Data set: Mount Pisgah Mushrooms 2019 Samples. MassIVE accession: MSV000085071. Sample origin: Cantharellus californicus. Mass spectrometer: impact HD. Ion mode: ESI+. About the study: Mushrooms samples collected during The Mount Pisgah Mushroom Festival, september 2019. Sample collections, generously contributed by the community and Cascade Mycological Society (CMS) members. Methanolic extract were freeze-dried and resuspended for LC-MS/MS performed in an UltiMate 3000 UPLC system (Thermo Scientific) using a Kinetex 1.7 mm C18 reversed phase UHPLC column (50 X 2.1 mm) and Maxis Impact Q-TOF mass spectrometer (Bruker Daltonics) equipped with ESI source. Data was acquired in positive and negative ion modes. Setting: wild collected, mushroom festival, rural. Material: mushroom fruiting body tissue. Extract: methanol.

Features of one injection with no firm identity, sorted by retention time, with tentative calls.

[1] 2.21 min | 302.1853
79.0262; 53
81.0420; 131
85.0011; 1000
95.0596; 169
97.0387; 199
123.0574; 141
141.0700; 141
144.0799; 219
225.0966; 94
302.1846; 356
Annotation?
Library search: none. No confident formula. Small ions: 144.0799 C10H10N+, 141.0700 C11H9+, 95.0596 C5H7N2+.

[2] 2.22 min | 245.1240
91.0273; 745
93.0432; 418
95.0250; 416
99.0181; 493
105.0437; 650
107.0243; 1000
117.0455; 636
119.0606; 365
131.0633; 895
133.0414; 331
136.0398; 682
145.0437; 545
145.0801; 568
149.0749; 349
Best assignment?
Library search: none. No confident formula. Small ions: 99.0181 C3H3N2O2+.

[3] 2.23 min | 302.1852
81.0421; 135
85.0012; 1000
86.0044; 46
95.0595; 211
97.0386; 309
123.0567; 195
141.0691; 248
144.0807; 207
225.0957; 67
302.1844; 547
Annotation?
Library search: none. No confident formula. Small ions: 144.0807 C10H10N+, 141.0691 C11H9+.

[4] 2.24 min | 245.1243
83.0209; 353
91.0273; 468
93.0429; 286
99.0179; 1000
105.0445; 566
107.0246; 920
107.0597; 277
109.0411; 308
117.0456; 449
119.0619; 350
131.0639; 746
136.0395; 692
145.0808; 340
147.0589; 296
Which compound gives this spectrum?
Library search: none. No confident formula. Small ions: 107.0597 C6H7N2+, 105.0445 C6H5N2+.

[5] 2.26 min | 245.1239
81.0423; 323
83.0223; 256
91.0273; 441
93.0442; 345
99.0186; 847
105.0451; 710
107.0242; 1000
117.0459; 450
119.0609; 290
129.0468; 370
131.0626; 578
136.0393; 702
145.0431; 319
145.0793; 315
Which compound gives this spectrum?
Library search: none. No confident formula. Small ions: 99.0186 C3H3N2O2+, 93.0442 C5H5N2+.

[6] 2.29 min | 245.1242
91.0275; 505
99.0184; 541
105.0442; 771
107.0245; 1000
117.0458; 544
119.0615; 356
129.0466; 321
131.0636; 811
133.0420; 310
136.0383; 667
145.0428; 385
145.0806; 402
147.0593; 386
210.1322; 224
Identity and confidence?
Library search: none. No confident formula. Small ions: 105.0442 C6H5N2+, 99.0184 C3H3N2O2+.

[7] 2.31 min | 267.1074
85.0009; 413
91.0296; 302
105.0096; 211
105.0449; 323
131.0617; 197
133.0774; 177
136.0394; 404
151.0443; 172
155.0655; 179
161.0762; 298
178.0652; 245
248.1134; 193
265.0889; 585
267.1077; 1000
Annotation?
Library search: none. No confident formula. Small ions: 105.0449 C6H5N2+.

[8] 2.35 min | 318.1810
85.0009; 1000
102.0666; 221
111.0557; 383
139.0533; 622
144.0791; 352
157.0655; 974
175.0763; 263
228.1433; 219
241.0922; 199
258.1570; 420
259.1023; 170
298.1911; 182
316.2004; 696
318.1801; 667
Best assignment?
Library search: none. No confident formula. Small ions: 111.0557 C5H7N2O+.

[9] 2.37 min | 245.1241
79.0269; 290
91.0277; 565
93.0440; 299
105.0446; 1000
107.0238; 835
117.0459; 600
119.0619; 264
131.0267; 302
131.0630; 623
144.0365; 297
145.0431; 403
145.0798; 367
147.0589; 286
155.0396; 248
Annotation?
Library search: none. No confident formula. Small ions: 105.0446 C6H5N2+, 93.0440 C5H5N2+.

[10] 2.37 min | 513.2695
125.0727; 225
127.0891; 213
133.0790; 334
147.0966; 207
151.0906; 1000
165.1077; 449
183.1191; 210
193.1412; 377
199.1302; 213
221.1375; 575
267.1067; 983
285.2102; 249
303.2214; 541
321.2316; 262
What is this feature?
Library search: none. No confident formula.

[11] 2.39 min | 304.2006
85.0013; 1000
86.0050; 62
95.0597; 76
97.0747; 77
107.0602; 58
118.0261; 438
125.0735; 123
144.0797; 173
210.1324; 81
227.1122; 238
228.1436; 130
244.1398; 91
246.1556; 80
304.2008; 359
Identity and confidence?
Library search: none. No confident formula. Small ions: 107.0602 C6H7N2+, 95.0597 C5H7N2+.

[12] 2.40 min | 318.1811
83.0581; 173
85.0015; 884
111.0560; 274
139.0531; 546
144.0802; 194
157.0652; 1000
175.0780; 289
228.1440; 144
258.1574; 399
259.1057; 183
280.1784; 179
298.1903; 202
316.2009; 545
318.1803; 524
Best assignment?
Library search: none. No confident formula. Mass differences fit C3H9N to 259.1057. Small ions: 144.0802 C10H10N+, 111.0560 C5H7N2O+.

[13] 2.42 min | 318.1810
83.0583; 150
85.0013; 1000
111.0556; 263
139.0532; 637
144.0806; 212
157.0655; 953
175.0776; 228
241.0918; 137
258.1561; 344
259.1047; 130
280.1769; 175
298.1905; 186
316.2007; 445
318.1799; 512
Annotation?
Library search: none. No confident formula. Small ions: 144.0806 C10H10N+, 111.0556 C5H7N2O+.

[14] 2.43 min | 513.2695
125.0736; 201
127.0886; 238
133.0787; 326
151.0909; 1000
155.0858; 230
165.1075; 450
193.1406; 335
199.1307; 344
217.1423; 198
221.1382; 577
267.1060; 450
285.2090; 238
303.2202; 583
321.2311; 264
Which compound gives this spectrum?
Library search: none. No confident formula. Small ions: 155.0858 C12H11+.

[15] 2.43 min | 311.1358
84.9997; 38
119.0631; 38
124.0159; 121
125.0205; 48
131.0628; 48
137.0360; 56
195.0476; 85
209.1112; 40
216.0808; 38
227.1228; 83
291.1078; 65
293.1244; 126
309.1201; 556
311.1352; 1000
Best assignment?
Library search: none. No confident formula. Mass differences fit H2O to 293.1244.

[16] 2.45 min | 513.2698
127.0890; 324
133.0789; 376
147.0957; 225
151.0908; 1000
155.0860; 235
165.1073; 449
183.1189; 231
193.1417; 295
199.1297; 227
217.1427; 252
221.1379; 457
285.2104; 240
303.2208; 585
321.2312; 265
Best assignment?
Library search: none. No confident formula. Small ions: 155.0860 C12H11+.

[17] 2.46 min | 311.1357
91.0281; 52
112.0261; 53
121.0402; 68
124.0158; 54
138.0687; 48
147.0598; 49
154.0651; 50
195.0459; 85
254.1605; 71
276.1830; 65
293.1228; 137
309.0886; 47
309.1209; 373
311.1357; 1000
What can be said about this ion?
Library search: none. No confident formula.

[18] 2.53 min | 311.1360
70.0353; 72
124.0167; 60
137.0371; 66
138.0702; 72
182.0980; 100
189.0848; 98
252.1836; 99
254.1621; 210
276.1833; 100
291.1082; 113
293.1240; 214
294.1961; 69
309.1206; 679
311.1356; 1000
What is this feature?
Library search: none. No confident formula. Mass differences fit H2O to 293.1240.

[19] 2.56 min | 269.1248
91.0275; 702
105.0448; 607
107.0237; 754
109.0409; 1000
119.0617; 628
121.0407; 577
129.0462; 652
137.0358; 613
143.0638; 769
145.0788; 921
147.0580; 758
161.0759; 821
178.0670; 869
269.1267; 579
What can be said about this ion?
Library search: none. No confident formula. Small ions: 105.0448 C6H5N2+.

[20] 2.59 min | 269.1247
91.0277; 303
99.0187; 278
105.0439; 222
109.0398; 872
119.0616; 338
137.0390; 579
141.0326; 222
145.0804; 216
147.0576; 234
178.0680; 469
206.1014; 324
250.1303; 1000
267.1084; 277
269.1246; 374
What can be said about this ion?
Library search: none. No confident formula. Small ions: 109.0398 C5H5N2O+, 105.0439 C6H5N2+, 99.0187 C3H3N2O2+.

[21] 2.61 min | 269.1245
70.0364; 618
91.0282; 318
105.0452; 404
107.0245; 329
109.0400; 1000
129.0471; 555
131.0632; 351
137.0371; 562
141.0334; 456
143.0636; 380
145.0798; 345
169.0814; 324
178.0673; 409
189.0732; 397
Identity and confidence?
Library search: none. No confident formula. Small ions: 109.0400 C5H5N2O+, 105.0452 C6H5N2+, 91.0282 C5H3N2+.

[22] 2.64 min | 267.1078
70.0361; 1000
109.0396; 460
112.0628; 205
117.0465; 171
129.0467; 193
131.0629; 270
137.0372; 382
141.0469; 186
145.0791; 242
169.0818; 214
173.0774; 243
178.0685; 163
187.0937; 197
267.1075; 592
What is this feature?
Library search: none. No confident formula. Small ions: 109.0396 C5H5N2O+.

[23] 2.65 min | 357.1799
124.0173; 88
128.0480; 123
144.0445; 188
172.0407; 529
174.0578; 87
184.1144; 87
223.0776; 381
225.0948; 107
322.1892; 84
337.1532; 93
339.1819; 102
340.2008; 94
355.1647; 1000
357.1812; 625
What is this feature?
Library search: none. No confident formula.

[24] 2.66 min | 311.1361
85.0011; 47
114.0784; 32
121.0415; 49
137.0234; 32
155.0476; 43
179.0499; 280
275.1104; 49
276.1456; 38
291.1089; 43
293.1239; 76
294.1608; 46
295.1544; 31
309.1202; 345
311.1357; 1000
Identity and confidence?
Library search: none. No confident formula. Mass differences fit H2O to 293.1239.

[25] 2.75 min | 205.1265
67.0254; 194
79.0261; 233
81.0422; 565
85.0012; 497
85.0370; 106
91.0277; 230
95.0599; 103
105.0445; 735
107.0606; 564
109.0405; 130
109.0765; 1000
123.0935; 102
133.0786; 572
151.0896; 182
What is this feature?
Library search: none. No confident formula.

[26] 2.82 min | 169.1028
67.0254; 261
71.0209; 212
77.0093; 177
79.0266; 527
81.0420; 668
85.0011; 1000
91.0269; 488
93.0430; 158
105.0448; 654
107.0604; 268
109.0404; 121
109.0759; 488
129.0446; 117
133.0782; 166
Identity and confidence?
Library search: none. No confident formula.

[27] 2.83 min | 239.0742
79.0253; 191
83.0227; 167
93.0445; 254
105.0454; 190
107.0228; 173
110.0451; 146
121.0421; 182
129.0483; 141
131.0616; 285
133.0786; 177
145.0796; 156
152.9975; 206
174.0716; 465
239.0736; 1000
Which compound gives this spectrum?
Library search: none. No confident formula.

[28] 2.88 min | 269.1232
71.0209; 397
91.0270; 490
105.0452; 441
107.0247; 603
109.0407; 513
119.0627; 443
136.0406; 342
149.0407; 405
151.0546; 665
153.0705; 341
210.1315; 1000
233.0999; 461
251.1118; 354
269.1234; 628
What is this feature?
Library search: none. No confident formula. Mass differences fit H2O to 251.1118. Small ions: 105.0452 C6H5N2+.

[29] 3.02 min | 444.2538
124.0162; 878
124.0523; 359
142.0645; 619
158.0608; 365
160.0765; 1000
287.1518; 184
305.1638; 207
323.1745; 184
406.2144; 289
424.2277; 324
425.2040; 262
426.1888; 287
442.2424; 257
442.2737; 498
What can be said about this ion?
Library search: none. No confident formula. Small ions: 142.0645 C10H8N+.
